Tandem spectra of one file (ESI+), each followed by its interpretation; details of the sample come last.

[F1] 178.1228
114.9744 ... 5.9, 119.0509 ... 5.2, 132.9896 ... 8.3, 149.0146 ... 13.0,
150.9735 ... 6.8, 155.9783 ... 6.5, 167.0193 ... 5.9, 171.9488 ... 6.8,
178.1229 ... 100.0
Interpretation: The ion is C11H16NO+. A better scan would help confirm this. Observed at 2.5 min.

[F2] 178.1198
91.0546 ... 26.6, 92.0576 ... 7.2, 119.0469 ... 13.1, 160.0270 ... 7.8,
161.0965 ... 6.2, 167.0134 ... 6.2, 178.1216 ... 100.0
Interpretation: Tentative composition C11H16NO+. Observed at 2.8 min.

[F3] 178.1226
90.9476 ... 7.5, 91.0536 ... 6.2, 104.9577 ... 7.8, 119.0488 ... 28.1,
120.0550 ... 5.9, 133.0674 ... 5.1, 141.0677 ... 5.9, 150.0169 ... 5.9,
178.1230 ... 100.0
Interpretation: The ion is C11H16NO+. Observed at 2.9 min.

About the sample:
Instrument: maXis
Study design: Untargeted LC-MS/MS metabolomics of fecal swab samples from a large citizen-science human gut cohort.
Sample metadata: run type: blank
Title: AmericanGut3K dataset
Accession: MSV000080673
